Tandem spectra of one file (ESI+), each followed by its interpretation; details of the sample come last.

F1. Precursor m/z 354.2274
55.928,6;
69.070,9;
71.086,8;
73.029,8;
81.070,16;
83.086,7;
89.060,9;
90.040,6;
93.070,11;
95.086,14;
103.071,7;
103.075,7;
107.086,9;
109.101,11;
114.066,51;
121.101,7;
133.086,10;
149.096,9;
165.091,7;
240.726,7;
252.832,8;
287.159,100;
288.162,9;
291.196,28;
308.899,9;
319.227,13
Tentative composition C19H32NO5+. Observed at 5.4 min.

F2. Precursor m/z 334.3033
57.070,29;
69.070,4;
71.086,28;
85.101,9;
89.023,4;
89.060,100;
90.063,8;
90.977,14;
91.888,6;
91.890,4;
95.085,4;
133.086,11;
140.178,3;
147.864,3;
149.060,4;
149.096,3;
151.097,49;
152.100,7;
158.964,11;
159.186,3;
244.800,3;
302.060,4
[M+H]+ of C19H40O4; a weak lead is 2-[2-(2-tridecoxyethoxy)ethoxy]ethanol, CCCCCCCCCCCCCOCCOCCOCCO or something close to it. What was isolated is the M+1 isotope of that ion. Observed at 6.4 min.

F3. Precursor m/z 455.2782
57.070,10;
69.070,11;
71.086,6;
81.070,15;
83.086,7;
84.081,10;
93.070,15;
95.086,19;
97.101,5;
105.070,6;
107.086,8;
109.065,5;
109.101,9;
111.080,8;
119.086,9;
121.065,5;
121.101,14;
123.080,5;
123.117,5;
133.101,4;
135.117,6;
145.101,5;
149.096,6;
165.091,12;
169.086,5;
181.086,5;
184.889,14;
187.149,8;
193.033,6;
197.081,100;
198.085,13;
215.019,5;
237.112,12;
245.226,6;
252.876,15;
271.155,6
By mass alone: 149.096 C10H13O+, 135.117 C10H15+, 123.117 C9H15+, 123.080 C8H11O+, 121.101 C9H13+, 119.086 C9H11+, 111.080 C7H11O+, 109.101 C8H13+, 107.086 C8H11+, 105.070 C8H9+, 97.101 C7H13+, 95.086 C7H11+, 93.070 C7H9+, 84.081 C5H10N+, 83.086 C6H11+, 81.070 C6H9+, 71.086 C5H11+, 69.070 C5H9+, 57.070 C4H9+. Ranked ion formulas (unconfirmed): C28H39O5+ (score 0.18, explains 81%). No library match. Observed at 6.5 min.

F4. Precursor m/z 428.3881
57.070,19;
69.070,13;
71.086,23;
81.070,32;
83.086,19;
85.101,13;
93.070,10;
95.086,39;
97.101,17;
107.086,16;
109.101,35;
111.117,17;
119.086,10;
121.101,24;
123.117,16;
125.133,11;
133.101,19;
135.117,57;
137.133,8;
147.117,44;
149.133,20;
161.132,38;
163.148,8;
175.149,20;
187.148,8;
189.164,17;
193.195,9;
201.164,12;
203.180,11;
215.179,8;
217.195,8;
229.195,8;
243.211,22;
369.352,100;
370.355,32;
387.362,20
Tentative composition C29H50NO+. Observed at 7.6 min.
Peak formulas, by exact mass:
- 387.362 C27H47O+ (C2H3N lost)
- 369.352 C27H45+ (C2H5NO lost)
- 243.211 C18H27+
- 229.195 C17H25+
- 217.195 C16H25+
- 215.179 C16H23+
- 203.180 C15H23+
- 201.164 C15H21+
- 193.195 C14H25+
- 189.164 C14H21+
- 187.148 C14H19+
- 175.149 C13H19+
- 163.148 C12H19+
- 161.132 C12H17+
- 149.133 C11H17+
- 147.117 C11H15+
- 137.133 C10H17+
- 135.117 C10H15+
- 133.101 C10H13+
- 125.133 C9H17+
- 123.117 C9H15+
- 121.101 C9H13+
- 119.086 C9H11+
- 111.117 C8H15+
- 109.101 C8H13+
- 107.086 C8H11+
- 97.101 C7H13+
- 95.086 C7H11+
- 93.070 C7H9+
- 85.101 C6H13+
- 83.086 C6H11+
- 81.070 C6H9+
- 71.086 C5H11+
- 69.070 C5H9+
- 57.070 C4H9+

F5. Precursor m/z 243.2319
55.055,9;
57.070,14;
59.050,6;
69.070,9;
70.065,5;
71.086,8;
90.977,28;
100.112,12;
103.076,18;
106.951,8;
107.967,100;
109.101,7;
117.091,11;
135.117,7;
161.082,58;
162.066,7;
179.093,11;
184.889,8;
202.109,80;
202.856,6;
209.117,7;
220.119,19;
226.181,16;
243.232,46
Ion C15H31O2+, likely [M+H]+ of C15H30O2; structure open. Some main peaks are unassigned, so the spectrum may be mixed. Observed at 7.3 min.

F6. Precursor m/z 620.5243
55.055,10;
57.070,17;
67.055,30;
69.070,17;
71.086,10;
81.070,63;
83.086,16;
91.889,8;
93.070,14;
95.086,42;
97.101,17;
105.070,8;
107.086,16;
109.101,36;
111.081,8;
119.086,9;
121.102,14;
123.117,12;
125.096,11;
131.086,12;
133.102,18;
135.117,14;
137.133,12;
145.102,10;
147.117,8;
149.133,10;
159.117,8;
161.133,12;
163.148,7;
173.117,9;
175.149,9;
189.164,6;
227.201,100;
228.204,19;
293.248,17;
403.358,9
Tentative composition C38H70NO5+. Observed at 7.5 min.
Peak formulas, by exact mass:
- 403.358 C27H47O2+
- 293.248 C19H33O2+
- 227.201 C14H27O2+
- 189.164 C14H21+
- 175.149 C13H19+
- 173.117 C9H17O3+
- 163.148 C12H19+
- 161.133 C12H17+
- 159.117 C12H15+
- 149.133 C11H17+
- 147.117 C11H15+
- 145.102 C11H13+
- 137.133 C10H17+
- 135.117 C10H15+
- 133.102 C10H13+
- 131.086 C10H11+
- 125.096 C8H13O+
- 123.117 C9H15+
- 121.102 C9H13+
- 119.086 C9H11+
- 111.081 C7H11O+
- 109.101 C8H13+
- 107.086 C8H11+
- 105.070 C8H9+
- 97.101 C7H13+
- 95.086 C7H11+
- 93.070 C7H9+
- 83.086 C6H11+
- 81.070 C6H9+
- 71.086 C5H11+
- 69.070 C5H9+
- 67.055 C5H7+
- 57.070 C4H9+
- 55.055 C4H7+

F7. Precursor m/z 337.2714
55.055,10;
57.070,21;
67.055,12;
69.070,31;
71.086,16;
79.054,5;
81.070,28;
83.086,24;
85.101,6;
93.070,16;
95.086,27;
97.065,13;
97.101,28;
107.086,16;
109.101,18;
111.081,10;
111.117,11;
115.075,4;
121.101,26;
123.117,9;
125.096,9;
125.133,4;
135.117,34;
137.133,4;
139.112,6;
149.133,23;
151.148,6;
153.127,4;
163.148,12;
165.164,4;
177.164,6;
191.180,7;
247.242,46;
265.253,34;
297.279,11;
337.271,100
Ion C19H38NaO3+, likely [M+Na]+ of C19H38O3; structure open. Another ion of the same compound would help confirm this. Observed at 6.8 min.
Peak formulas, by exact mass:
- 337.271 C19H38NaO3+ precursor
- 297.279 C19H37O2+ (HNaO lost)
- 265.253 C18H33O+ (CH5NaO2 lost)
- 247.242 C18H31+ (CH7NaO3 lost)
- 177.164 C13H21+
- 165.164 C12H21+
- 163.148 C12H19+
- 153.127 C10H17O+
- 151.148 C11H19+
- 149.133 C11H17+
- 139.112 C9H15O+
- 137.133 C10H17+
- 135.117 C10H15+
- 125.133 C9H17+
- 125.096 C8H13O+
- 123.117 C9H15+
- 121.101 C9H13+
- 115.075 C6H11O2+
- 111.117 C8H15+
- 111.081 C7H11O+
- 109.101 C8H13+
- 107.086 C8H11+
- 97.101 C7H13+
- 97.065 C6H9O+
- 95.086 C7H11+
- 93.070 C7H9+
- 85.101 C6H13+
- 83.086 C6H11+
- 81.070 C6H9+
- 79.054 C6H7+
- 71.086 C5H11+
- 69.070 C5H9+
- 67.055 C5H7+
- 57.070 C4H9+
- 55.055 C4H7+

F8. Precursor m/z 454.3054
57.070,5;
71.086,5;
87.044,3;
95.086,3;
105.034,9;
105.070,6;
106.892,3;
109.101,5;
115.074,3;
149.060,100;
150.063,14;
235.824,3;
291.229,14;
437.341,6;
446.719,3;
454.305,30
By mass alone: 105.070 C8H9+, 57.070 C4H9+. No confident formula. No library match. Observed at 7.2 min.

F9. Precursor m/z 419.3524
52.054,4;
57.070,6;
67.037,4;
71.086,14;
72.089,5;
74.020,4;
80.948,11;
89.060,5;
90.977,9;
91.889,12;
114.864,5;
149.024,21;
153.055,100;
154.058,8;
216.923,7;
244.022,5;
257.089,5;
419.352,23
Tentative composition C27H47O3+. Observed at 7.4 min.
Peak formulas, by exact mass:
- 419.352 C27H47O3+ precursor
- 153.055 C8H9O3+
- 71.086 C5H11+
- 57.070 C4H9+

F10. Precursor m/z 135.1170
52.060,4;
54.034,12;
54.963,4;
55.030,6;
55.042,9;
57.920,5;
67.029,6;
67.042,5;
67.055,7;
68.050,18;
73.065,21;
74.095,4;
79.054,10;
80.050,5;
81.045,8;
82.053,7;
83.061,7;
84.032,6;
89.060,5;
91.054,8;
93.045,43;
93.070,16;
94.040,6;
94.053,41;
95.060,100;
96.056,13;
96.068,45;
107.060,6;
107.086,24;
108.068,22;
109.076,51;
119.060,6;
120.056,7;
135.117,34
Tentative composition C10H15+. The call may need more than this one scan. Some main peaks are unassigned, so the spectrum may be mixed. Observed at 6.8 min.

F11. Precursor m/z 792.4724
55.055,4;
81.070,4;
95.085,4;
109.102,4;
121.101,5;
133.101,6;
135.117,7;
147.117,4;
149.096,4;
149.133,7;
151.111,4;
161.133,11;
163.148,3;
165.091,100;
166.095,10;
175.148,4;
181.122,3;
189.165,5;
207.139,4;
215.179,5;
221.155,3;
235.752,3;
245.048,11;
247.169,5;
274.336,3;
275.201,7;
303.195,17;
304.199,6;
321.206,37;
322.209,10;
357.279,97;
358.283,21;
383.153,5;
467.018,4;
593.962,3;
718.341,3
By mass alone: 161.133 C12H17+, 149.133 C11H17+, 135.117 C10H15+, 133.101 C10H13+, 121.101 C9H13+. No confident formula. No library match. Observed at 6.7 min.

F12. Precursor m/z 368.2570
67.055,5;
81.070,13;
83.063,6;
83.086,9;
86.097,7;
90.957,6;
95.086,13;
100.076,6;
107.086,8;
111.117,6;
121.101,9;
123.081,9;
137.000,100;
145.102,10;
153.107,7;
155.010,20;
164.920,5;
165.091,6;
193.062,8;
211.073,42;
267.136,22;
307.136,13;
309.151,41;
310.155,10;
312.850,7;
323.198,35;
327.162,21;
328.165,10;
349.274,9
By mass alone: 145.102 C11H13+, 123.081 C8H11O+, 121.101 C9H13+, 111.117 C8H15+, 107.086 C8H11+, 100.076 C5H10NO+, 95.086 C7H11+, 86.097 C5H12N+, 83.086 C6H11+, 81.070 C6H9+, 67.055 C5H7+. No confident formula. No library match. Observed at 5.4 min.

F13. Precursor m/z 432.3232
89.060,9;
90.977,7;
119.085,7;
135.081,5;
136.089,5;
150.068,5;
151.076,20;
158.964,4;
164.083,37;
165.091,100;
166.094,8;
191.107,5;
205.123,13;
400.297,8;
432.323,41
By mass alone: 119.085 C9H11+, 89.060 C4H9O2+. Ranked ion formulas (unconfirmed): C23H47NO4P+ (score 0.18, explains 84%). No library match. Observed at 7.2 min.

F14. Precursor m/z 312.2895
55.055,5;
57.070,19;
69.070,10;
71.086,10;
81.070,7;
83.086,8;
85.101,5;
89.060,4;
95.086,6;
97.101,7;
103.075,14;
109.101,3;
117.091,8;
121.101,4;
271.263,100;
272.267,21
Tentative composition C19H38NO2+. Observed at 7.7 min.
Peak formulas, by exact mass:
- 271.263 C17H35O2+ (C2H3N lost)
- 121.101 C9H13+
- 117.091 C6H13O2+
- 103.075 C5H11O2+
- 97.101 C7H13+
- 95.086 C7H11+
- 85.101 C6H13+
- 83.086 C6H11+
- 81.070 C6H9+
- 71.086 C5H11+
- 69.070 C5H9+
- 57.070 C4H9+
- 55.055 C4H7+

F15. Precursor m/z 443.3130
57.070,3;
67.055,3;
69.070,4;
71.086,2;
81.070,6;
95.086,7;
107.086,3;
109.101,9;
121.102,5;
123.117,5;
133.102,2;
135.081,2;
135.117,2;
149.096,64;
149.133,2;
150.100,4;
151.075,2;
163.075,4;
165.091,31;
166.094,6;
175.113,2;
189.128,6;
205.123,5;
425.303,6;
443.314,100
Tentative composition C26H44NaO4+. Observed at 5.8 min.
Chance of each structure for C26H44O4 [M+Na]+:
- CC(CCO)CCCC(C)(C)C1=CC(=O)C(C(C)(C)CCCC(C)CCO)=CC1=O, p=11%
- none of these, p=89%
Peak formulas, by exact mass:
- 443.314 C26H44NaO4+ precursor
- 425.303 C26H42NaO3+ (H2O lost)
- 205.123 C13H17O2+
- 189.128 C13H17O+
- 165.091 C10H13O2+
- 163.075 C10H11O2+
- 149.096 C10H13O+
- 123.117 C9H15+
- 121.102 C9H13+
- 109.101 C8H13+
- 107.086 C8H11+
- 95.086 C7H11+
- 81.070 C6H9+
- 69.070 C5H9+
- 67.055 C5H7+
- 57.070 C4H9+

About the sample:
Organism: Homo sapiens
Mass spectrometer: Q Exactive
Study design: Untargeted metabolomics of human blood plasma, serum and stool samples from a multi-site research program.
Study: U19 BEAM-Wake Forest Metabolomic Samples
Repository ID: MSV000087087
